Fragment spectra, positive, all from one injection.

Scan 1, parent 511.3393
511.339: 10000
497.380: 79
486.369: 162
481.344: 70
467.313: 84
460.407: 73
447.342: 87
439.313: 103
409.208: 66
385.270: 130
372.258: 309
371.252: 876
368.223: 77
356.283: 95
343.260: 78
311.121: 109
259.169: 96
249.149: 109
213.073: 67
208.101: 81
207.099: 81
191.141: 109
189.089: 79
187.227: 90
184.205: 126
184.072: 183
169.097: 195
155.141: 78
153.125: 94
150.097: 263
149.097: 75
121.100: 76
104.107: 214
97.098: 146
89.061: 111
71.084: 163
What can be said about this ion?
Best ion formula, uncertain: C30H48NaO5+. This scan alone may not settle the call. Retention time: 8.6 min.

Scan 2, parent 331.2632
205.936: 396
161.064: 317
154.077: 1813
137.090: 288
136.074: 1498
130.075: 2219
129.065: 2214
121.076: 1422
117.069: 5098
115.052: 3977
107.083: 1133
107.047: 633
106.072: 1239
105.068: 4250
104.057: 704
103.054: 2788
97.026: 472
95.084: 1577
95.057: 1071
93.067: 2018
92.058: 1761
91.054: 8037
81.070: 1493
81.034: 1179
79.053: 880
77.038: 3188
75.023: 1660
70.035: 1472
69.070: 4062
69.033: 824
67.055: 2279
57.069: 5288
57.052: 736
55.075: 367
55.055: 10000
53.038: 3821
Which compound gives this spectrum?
Fragment formulas: 117.069 C9H9+, 105.068 C8H9+, 91.054 C7H7+, 69.070 C5H9+, 57.069 C4H9+, 53.038 C4H5+. The ion is C22H35O2+. Retention time: 8.6 min.

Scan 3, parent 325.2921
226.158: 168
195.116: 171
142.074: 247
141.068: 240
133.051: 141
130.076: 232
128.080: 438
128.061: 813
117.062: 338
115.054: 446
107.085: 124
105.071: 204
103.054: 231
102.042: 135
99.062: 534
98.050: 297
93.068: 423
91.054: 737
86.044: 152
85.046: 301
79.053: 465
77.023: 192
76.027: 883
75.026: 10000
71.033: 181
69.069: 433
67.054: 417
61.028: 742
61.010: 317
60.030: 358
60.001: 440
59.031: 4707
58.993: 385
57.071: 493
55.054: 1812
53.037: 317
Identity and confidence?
Low-mass fragments fit 91.054 C7H7+, 61.028 C2H5O2+, 55.054 C4H7+. Retention time: 8.7 min.

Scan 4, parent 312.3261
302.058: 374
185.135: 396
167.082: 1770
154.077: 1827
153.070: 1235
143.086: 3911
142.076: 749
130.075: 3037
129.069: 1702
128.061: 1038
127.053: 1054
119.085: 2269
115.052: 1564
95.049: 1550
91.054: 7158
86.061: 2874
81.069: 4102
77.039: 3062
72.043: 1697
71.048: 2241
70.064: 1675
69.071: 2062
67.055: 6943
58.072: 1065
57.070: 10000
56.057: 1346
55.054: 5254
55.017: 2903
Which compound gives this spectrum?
Main product ions: 81.069 C6H9+, 67.055 C5H7+, 57.070 C4H9+, 55.054 C4H7+. Ion C20H42NO+, likely [M+H]+ of C20H41NO; structure open. Retention time: 8.7 min.

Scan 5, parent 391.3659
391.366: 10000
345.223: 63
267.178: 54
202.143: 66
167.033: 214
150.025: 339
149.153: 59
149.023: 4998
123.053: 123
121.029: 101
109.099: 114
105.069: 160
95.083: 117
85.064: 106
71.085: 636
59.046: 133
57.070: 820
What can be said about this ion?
Best ion formula, uncertain: C23H48N2NaO+. This ion alone may not settle the call. Retention time: 8.8 min.

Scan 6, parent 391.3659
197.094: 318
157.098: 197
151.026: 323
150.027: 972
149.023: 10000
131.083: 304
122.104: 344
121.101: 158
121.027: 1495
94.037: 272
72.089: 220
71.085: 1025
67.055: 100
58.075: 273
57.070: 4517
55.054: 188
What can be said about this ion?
Best ion formula, uncertain: C23H48N2NaO+. This ion alone may not settle the call. Retention time: 8.8 min.

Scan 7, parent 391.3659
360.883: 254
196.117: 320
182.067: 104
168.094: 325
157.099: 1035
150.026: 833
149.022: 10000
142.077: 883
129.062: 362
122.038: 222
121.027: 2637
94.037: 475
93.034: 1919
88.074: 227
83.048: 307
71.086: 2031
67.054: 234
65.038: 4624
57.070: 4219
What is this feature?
Best ion formula, uncertain: C23H48N2NaO+. This ion alone may not settle the call. Retention time: 8.9 min.

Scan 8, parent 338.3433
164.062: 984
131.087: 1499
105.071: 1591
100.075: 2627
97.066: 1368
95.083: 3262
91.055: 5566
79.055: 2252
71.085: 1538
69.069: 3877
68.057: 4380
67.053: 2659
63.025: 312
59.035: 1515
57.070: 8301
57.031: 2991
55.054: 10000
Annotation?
The ion is C22H44NO+. This scan alone may not settle the call. Retention time: 9.0 min.

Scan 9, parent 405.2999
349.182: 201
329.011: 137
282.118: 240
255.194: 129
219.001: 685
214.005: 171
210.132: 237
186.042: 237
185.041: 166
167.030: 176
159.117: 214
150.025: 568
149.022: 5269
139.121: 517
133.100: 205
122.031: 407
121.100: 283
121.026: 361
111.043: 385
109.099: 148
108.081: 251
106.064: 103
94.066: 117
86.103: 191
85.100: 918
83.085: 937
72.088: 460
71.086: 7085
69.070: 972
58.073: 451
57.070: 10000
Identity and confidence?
Main product ions: 149.022 C8H5O3+, 71.086 C5H11+, 57.070 C4H9+. Ion C25H41O4+, likely [M+H]+ of C25H40O4; structure open. Likely class: Benzene and substituted derivatives. Retention time: 9.1 min.
Possible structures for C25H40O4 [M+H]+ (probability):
- 1-O-heptyl 2-O-(8-methylnonyl) benzene-1,2-dicarboxylate, CCCCCCCOC(=O)c1ccccc1C(=O)OCCCCCCCC(C)C 0.20
- CC(C)CCCCCCCOC(=O)c1ccccc1C(=O)OCCCCC(C)C (in silico) 0.10
- CC(C)CCCCCCOC(=O)c1ccccc1C(=O)OCCCCCC(C)C 0.05
- CCCCCCCCCCOC(=O)c1ccccc1C(=O)OC(C(C)C)C(C)C 0.04
- none of these 0.61

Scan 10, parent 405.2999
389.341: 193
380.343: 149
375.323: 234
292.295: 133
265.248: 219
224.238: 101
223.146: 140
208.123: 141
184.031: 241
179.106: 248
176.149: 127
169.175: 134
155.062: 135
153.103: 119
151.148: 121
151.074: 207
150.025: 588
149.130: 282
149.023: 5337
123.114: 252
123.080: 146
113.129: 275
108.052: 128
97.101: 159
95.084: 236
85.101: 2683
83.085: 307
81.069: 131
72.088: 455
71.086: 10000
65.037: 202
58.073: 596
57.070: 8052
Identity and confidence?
Peaks explained: 71.086 C5H11+, 57.070 C4H9+. Ion C25H41O4+, likely [M+H]+ of C25H40O4; structure open. Retention time: 9.1 min.
Possible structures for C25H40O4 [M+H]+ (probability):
- 1-O-heptyl 2-O-(8-methylnonyl) benzene-1,2-dicarboxylate, CCCCCCCOC(=O)c1ccccc1C(=O)OCCCCCCCC(C)C 0.20
- CC(C)CCCCCCCOC(=O)c1ccccc1C(=O)OCCCCC(C)C (in silico) 0.10
- CC(C)CCCCCCOC(=O)c1ccccc1C(=O)OCCCCCC(C)C 0.05
- CCCCCCCCCCOC(=O)c1ccccc1C(=O)OC(C(C)C)C(C)C 0.04
- none of these 0.61

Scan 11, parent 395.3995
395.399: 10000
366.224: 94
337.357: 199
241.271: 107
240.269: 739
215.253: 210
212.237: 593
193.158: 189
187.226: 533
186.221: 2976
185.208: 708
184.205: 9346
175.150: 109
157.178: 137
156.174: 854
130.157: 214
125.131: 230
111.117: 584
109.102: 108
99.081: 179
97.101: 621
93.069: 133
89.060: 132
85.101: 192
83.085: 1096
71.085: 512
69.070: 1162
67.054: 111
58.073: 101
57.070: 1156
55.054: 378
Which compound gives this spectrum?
Fragments: 186.221 C12H28N+, 184.205 C12H26N+, 69.070 C5H9+. Best ion formula, uncertain: C25H51N2O+. Retention time: 9.2 min.

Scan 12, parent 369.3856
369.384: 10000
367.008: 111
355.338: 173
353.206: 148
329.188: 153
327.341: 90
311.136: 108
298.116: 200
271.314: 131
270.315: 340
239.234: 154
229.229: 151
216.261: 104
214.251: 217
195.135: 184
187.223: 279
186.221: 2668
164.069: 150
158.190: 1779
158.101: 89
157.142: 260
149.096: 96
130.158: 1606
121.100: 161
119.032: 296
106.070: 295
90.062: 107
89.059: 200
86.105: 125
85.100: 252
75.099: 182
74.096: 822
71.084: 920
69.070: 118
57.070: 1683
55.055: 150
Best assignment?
Peaks explained: 186.221 C12H28N+, 158.190 C10H24N+, 57.070 C4H9+. Best ion formula, uncertain: C23H49N2O+. Retention time: 9.2 min.

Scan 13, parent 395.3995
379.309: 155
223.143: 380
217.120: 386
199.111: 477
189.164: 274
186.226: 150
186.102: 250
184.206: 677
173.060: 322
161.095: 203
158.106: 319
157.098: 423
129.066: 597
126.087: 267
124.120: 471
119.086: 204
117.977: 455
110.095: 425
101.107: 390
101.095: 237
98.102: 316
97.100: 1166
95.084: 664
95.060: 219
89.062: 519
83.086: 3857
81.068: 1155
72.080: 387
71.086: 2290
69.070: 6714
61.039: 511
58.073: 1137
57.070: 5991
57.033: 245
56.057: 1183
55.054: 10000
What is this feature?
Main product ions: 69.070 C5H9+, 57.070 C4H9+, 55.054 C4H7+. Best ion formula, uncertain: C25H51N2O+. Retention time: 9.2 min.

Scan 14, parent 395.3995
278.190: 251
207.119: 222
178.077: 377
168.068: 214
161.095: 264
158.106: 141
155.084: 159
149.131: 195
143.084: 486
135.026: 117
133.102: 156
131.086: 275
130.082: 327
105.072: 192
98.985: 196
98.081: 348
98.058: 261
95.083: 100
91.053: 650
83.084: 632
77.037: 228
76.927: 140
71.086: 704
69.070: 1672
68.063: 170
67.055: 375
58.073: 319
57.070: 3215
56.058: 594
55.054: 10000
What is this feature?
Best ion formula, uncertain: C25H51N2O+. Retention time: 9.2 min.

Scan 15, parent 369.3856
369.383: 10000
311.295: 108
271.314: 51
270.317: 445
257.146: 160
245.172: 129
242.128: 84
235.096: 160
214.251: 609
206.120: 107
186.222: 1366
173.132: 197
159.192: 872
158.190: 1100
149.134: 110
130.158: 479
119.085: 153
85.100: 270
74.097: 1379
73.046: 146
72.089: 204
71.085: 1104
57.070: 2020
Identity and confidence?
Assigned ions: 74.097 C4H12N+, 57.070 C4H9+. Best ion formula, uncertain: C23H49N2O+. Retention time: 9.2 min.

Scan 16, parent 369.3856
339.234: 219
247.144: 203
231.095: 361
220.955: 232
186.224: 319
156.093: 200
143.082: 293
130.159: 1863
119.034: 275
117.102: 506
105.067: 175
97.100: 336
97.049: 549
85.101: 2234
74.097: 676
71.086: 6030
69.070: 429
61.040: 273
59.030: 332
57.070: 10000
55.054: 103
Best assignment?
Fragment formulas: 71.086 C5H11+, 57.070 C4H9+. Ion C23H49N2O+, likely [M+H]+ of C23H48N2O; structure open. Retention time: 9.2 min.
Possible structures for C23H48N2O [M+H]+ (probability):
- 1-octyl-3-tetradecylurea, CCCCCCCCCCCCCCNC(=O)NCCCCCCCC 0.16
- none of these 0.84

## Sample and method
Organism or sample type: Tunicata
MS platform: 6545 Q-TOF LC/MS
Preparation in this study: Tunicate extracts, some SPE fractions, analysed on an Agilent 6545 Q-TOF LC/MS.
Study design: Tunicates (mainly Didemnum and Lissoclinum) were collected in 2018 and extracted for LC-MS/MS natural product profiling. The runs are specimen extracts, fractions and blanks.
Method: Agilent 6545 Q-TOF LC/MS
Material: tunicate
Study: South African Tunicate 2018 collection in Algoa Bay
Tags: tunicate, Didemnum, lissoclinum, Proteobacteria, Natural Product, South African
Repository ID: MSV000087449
